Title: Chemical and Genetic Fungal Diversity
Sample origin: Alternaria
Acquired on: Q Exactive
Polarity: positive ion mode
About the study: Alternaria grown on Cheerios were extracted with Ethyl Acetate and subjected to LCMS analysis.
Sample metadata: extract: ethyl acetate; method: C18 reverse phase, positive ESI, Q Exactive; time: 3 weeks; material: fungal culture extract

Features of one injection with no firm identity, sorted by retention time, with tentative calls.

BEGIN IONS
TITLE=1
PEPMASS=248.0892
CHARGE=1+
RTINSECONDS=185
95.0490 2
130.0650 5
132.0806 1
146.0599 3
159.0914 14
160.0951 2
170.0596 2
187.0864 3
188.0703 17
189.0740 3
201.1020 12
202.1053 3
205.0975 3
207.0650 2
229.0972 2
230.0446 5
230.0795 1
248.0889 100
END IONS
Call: Best ion formula, uncertain: C11H15NNaO4+. This ion alone may not settle the call.

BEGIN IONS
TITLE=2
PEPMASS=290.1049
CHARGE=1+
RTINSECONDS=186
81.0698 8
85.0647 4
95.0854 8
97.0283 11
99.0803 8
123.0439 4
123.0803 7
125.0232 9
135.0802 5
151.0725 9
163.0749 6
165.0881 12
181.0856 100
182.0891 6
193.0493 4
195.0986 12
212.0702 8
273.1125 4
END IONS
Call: Best ion formula, uncertain: C12H20NO5S+. This ion alone may not settle the call. Confidence 0.86.
Peaks:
- 181.0856: C10H13O3+
- 163.0749: C10H11O2+
- 135.0802: C9H11O+
- 125.0232: C6H5O3+
- 123.0803: C8H11O+
- 99.0803: C6H11O+
- 97.0283: C5H5O2+
- 95.0854: C7H11+
- 81.0698: C6H9+

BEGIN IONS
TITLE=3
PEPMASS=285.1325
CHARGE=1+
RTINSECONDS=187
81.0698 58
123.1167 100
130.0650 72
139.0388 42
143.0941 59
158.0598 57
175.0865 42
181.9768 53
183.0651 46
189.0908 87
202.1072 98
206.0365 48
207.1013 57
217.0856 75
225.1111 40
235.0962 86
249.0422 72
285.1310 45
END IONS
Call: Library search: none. No formula scored well. Neutral losses: C2H4O2 to 225.1111. By mass alone: 139.0388 C7H7O3+, 130.0650 C9H8N+, 123.1167 C9H15+, 81.0698 C6H9+. Commonly read as 130.0650 (indole methylene), though other structures fit.

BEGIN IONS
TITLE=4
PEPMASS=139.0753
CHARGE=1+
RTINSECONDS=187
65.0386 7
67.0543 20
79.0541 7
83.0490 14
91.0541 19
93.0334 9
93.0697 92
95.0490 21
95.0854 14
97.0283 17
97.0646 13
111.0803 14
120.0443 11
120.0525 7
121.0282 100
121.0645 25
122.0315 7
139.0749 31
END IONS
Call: The ion is C8H11O2+. May be an in-source fragment. Confidence 1.00.
Peaks:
- 139.0749: C8H11O2+ precursor
- 121.0645: C8H9O+ loss of H2O
- 111.0803: C7H11O+ loss of CO
- 97.0646: C6H9O+ loss of C2H2O
- 97.0283: C5H5O2+ loss of C3H6
- 95.0854: C7H11+ loss of CO2
- 95.0490: C6H7O+ loss of C2H4O
- 93.0697: C7H9+ loss of CH2O2
- 93.0334: C6H5O+ loss of C2H6O
- 91.0541: C7H7+ loss of CH4O2
- 83.0490: C5H7O+ loss of C3H4O
- 79.0541: C6H7+ loss of C2H4O2
- 67.0543: C5H7+ loss of C3H4O2
- 65.0386: C5H5+ loss of C3H6O2

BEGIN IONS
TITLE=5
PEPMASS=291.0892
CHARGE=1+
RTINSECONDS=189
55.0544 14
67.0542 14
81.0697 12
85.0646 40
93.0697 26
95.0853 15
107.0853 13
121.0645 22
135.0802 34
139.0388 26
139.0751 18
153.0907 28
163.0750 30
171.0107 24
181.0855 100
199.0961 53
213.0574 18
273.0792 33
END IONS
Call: Ion C12H19O6S+, likely [M+H]+ of C12H18O6S; structure open. Confidence 0.84.
Peaks:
- 273.0792: C12H17O5S+ loss of H2O
- 213.0574: C10H13O3S+ loss of C2H6O3
- 199.0961: C10H15O4+ loss of C2H4O2S
- 181.0855: C10H13O3+
- 171.0107: C7H7O3S+
- 163.0750: C10H11O2+
- 153.0907: C9H13O2+
- 139.0751: C8H11O2+
- 139.0388: C7H7O3+
- 135.0802: C9H11O+
- 121.0645: C8H9O+
- 107.0853: C8H11+
- 95.0853: C7H11+
- 93.0697: C7H9+
- 85.0646: C5H9O+
- 81.0697: C6H9+
- 67.0542: C5H7+
- 55.0544: C4H7+

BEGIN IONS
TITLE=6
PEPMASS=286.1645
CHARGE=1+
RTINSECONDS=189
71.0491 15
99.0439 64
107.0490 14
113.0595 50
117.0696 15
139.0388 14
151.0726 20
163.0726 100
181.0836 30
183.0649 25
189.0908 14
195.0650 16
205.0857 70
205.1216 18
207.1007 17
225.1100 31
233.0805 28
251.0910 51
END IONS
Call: Ion C14H24NO5+, likely [M+NH4]+ of C14H20O5; structure open.

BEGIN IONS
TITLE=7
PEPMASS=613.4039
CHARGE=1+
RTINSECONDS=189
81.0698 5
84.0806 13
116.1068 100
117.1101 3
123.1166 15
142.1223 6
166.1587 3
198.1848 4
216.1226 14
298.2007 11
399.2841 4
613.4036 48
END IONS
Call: Ion C32H57N2O9+, likely [M+H]+ of C32H56N2O9; structure open. Confidence 0.78.
Peaks:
- 613.4036: C32H57N2O9+ precursor
- 298.2007: C16H28NO4+
- 216.1226: C10H18NO4+
- 142.1223: C8H16NO+
- 123.1166: C9H15+
- 116.1068: C6H14NO+
- 84.0806: C5H10N+
- 81.0698: C6H9+

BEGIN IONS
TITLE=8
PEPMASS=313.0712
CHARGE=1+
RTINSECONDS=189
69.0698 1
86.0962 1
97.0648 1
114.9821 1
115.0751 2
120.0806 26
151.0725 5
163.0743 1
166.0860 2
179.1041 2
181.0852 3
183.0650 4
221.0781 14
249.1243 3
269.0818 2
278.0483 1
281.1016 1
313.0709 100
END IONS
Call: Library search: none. No formula scored well. By mass alone: 120.0806 C8H10N+, 115.0751 C6H11O2+. Commonly read as 120.0806 (phenylalanine immonium), though other structures fit.

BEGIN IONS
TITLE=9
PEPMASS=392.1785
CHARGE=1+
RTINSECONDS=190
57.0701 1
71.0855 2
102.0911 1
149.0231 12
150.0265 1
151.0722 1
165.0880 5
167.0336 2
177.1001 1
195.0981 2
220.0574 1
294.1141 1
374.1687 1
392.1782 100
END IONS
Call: Ion C17H27N3NaO6+, likely [M+Na]+ of C17H27N3O6; structure open. Class: Carboxylic acids and derivatives. This ion alone may not settle the call. Confidence 0.80.
Peaks:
- 392.1782: C17H27N3NaO6+ precursor
- 374.1687: C17H25N3NaO5+ loss of H2O
- 220.0574: C9H11NNaO4+
- 177.1001: C8H14N2NaO+
- 167.0336: C8H7O4+
- 165.0880: C8H14NaO2+
- 151.0722: C7H12NaO2+
- 149.0231: C8H5O3+
- 102.0911: C5H12NO+
- 71.0855: C5H11+
- 57.0701: C4H9+

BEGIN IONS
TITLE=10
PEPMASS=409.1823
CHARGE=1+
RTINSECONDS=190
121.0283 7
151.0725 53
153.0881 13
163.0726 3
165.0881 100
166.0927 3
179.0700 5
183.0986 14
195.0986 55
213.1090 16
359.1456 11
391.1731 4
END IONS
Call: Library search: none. Candidate ion formulas, none certain: C19H30NaO8+ (score 0.35, explains 94%).

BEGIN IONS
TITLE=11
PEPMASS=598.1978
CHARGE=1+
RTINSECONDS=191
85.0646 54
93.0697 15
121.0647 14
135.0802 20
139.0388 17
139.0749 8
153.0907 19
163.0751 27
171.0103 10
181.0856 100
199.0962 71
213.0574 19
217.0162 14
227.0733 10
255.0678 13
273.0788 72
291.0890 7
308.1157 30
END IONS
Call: Ion C24H40NO12S2+, likely [2M+NH4]+ of C12H18O6S; structure open. This ion alone may not settle the call. Confidence 0.90.
Peaks:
- 308.1157: C12H22NO6S+
- 291.0890: C12H19O6S+
- 273.0788: C12H17O5S+
- 255.0678: C12H15O4S+
- 227.0733: C11H15O3S+
- 217.0162: C8H9O5S+
- 213.0574: C10H13O3S+
- 199.0962: C10H15O4+
- 181.0856: C10H13O3+
- 171.0103: C7H7O3S+
- 163.0751: C10H11O2+
- 153.0907: C9H13O2+
- 139.0749: C8H11O2+
- 139.0388: C7H7O3+
- 135.0802: C9H11O+
- 121.0647: C8H9O+
- 93.0697: C7H9+
- 85.0646: C5H9O+

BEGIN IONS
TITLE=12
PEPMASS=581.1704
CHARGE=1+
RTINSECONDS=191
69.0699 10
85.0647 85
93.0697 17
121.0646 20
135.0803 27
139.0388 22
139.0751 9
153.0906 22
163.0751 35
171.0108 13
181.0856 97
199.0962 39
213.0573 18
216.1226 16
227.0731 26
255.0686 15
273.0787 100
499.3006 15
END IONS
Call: Best ion formula, uncertain: C24H37O12S2+. Confidence 0.63.
Peaks:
- 273.0787: C12H17O5S+
- 255.0686: C12H15O4S+
- 227.0731: C11H15O3S+
- 213.0573: C10H13O3S+
- 199.0962: C10H15O4+
- 181.0856: C10H13O3+
- 171.0108: C7H7O3S+
- 163.0751: C10H11O2+
- 153.0906: C9H13O2+
- 139.0751: C8H11O2+
- 139.0388: C7H7O3+
- 135.0803: C9H11O+
- 121.0646: C8H9O+
- 93.0697: C7H9+
- 85.0647: C5H9O+
- 69.0699: C5H9+

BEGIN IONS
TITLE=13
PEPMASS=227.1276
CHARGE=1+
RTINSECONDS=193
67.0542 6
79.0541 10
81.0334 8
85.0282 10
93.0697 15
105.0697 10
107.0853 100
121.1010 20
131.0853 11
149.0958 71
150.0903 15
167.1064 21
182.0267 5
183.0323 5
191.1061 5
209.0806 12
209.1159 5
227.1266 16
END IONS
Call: Ion C12H19O4+, likely [M+H]+ of C12H18O4; structure open. Confidence 0.79.
Peaks:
- 227.1266: C12H19O4+ precursor
- 209.1159: C12H17O3+ loss of H2O
- 191.1061: C12H15O2+ loss of 2 H2O
- 167.1064: C10H15O2+ loss of C2H4O2
- 149.0958: C10H13O+ loss of C2H6O3
- 131.0853: C10H11+ loss of C2H8O4
- 121.1010: C9H13+
- 107.0853: C8H11+
- 105.0697: C8H9+
- 93.0697: C7H9+
- 85.0282: C4H5O2+
- 81.0334: C5H5O+
- 79.0541: C6H7+
- 67.0542: C5H7+

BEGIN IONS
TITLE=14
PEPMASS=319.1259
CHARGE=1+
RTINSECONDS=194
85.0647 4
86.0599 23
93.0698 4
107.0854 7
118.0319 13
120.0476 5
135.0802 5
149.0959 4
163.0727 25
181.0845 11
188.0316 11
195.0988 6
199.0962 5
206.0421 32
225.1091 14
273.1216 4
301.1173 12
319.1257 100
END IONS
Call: Ion C14H20N2NaO5+, likely [M+Na]+ of C14H20N2O5; structure open. A better scan would help confirm this. Confidence 0.72.
Peaks:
- 319.1257: C14H20N2NaO5+ precursor
- 225.1091: C10H18NaO4+ loss of C4H2N2O
- 206.0421: C8H9NNaO4+
- 199.0962: C10H15O4+
- 195.0988: C9H16NaO3+
- 188.0316: C8H7NNaO3+
- 163.0727: C8H12NaO2+
- 149.0959: C10H13O+
- 135.0802: C9H11O+
- 107.0854: C8H11+
- 93.0698: C7H9+
- 86.0599: C4H8NO+
- 85.0647: C5H9O+

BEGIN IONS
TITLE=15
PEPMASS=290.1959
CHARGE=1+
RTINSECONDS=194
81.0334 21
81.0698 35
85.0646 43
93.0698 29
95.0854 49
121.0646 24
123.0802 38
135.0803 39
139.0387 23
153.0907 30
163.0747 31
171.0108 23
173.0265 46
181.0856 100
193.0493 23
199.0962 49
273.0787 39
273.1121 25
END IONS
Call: Best ion formula, uncertain: C14H28NO5+.

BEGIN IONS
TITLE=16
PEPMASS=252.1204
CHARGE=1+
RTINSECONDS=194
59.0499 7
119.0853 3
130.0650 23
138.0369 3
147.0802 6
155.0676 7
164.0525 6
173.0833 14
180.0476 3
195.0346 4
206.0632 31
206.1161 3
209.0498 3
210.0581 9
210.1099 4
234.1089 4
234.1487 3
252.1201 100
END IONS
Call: Best ion formula, uncertain: C11H19NNaO4+. A better scan would help confirm this.

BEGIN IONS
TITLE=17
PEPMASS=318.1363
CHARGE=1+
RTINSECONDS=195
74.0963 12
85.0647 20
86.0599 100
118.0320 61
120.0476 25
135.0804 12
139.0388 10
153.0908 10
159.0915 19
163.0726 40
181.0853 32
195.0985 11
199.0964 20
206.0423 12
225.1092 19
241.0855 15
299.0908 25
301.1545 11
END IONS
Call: Ion C14H24NO5S+, likely [M+H]+ of C14H23NO5S; structure open. A better scan would help confirm this. Confidence 0.72.
Peaks:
- 199.0964: C10H15O4+
- 181.0853: C10H13O3+
- 153.0908: C9H13O2+
- 139.0388: C7H7O3+
- 135.0804: C9H11O+
- 120.0476: C4H10NOS+
- 118.0320: C4H8NOS+
- 86.0599: C4H8NO+
- 85.0647: C5H9O+
- 74.0963: C4H12N+

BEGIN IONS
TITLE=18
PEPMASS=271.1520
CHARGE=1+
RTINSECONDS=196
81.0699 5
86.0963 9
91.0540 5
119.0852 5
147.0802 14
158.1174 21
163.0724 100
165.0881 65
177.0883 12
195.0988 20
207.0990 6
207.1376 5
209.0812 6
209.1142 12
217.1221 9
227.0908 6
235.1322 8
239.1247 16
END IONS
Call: The ion is C12H24NaO5+. This ion alone may not settle the call. Confidence 0.91.
Peaks:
- 239.1247: C11H20NaO4+ loss of CH4O
- 209.1142: C10H18NaO3+ loss of C2H6O2
- 195.0988: C9H16NaO3+ loss of C3H8O2
- 165.0881: C8H14NaO2+
- 147.0802: C10H11O+
- 119.0852: C9H11+
- 91.0540: C7H7+
- 81.0699: C6H9+

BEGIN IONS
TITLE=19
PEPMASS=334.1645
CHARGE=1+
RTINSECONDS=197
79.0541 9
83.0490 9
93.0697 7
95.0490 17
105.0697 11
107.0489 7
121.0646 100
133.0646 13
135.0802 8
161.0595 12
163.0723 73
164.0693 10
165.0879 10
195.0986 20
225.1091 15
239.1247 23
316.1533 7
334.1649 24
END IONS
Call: Best ion formula, uncertain: C18H24NO5+. Confidence 0.56.
Peaks:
- 334.1649: C18H24NO5+ precursor
- 316.1533: C18H22NO4+ loss of H2O
- 161.0595: C10H9O2+
- 135.0802: C9H11O+
- 133.0646: C9H9O+
- 121.0646: C8H9O+
- 107.0489: C7H7O+
- 105.0697: C8H9+
- 95.0490: C6H7O+
- 93.0697: C7H9+
- 83.0490: C5H7O+
- 79.0541: C6H7+

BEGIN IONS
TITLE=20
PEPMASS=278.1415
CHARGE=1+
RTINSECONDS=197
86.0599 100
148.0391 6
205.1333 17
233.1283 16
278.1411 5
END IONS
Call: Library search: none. Candidate ion formulas, none certain: C12H24NO4S+ (score 0.28, explains 61%). By mass alone: 86.0599 C4H8NO+.

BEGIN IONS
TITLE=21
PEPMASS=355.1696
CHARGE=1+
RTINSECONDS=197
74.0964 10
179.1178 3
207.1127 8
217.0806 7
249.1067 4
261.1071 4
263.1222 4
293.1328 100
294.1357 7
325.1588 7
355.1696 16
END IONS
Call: Best ion formula, uncertain: C12H24N6NaO5+. Confidence 0.67.
Candidates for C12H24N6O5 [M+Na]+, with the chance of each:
- COCN(COC)c1nc(NCO)nc(N(COC)COC)n1 20%
- COCNc1nc(N(CO)COC)nc(N(COC)COC)n1 15%
- something else 65%
Peaks:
- 355.1696: C12H24N6NaO5+ precursor
- 325.1588: C11H22N6NaO4+ loss of CH2O
- 293.1328: C10H18N6NaO3+ loss of C2H6O2
- 263.1222: C9H16N6NaO2+ loss of C3H8O3
- 249.1067: C8H14N6NaO2+
- 74.0964: C4H12N+

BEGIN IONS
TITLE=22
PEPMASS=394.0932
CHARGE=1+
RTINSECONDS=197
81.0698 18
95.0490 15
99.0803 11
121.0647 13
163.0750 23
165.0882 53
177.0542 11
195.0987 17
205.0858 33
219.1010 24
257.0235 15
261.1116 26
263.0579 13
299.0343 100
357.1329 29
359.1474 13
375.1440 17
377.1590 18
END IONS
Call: Ion C15H22Cl2N3O5+, likely [M+NH4]+ of C15H18Cl2N2O5; structure open. A better scan would help confirm this. Confidence 0.74.
Candidates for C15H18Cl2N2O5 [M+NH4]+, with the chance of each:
- CC(=O)Nc1ccc(C(O)C(COC(C)=O)NC(=O)C(Cl)Cl)cc1 (in silico) 14%
- something else 86%
Peaks:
- 299.0343: C13H13Cl2N2O2+ loss of C2H9NO3
- 263.0579: C13H12ClN2O2+
- 257.0235: C11H11Cl2N2O+
- 219.1010: C13H15O3+
- 205.0858: C12H13O3+
- 177.0542: C10H9O3+
- 163.0750: C10H11O2+
- 121.0647: C8H9O+
- 99.0803: C6H11O+
- 95.0490: C6H7O+
- 81.0698: C6H9+

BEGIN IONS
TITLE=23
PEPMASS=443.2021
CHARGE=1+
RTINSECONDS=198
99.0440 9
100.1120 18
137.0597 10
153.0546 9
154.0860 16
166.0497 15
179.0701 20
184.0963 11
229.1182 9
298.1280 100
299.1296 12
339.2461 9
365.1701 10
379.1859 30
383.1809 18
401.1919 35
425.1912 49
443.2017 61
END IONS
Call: Ion C20H31N2O9+, likely [M+H]+ of C20H30N2O9; structure open. Confidence 0.80.
Peaks:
- 443.2017: C20H31N2O9+ precursor
- 425.1912: C20H29N2O8+ loss of H2O
- 401.1919: C18H29N2O8+ loss of C2H2O
- 383.1809: C18H27N2O7+ loss of C2H4O2
- 379.1859: C19H27N2O6+ loss of CH2O2 + H2O
- 365.1701: C18H25N2O6+ loss of C2H6O3
- 298.1280: C14H20NO6+
- 229.1182: C10H17N2O4+
- 184.0963: C9H14NO3+
- 179.0701: C10H11O3+
- 166.0497: C8H8NO3+
- 154.0860: C8H12NO2+
- 153.0546: C8H9O3+
- 137.0597: C8H9O2+
- 100.1120: C6H14N+
- 99.0440: C5H7O2+

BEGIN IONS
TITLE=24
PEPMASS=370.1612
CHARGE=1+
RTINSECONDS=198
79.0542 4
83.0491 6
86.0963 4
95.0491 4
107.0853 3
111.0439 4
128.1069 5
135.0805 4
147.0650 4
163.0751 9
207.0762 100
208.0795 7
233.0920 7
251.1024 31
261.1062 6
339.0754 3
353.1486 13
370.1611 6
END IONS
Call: Best ion formula, uncertain: C19H25NNaO5+. This ion alone may not settle the call.

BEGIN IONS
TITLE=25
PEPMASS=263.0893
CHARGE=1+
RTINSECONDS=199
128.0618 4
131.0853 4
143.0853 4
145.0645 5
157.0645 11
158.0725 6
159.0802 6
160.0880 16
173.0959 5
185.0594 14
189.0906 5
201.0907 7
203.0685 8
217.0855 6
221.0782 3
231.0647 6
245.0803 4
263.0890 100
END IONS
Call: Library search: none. No formula scored well. Neutral losses: C2H2O to 221.0782, C2H4O2 to 203.0685. By mass alone: 143.0853 C11H11+, 131.0853 C10H11+.
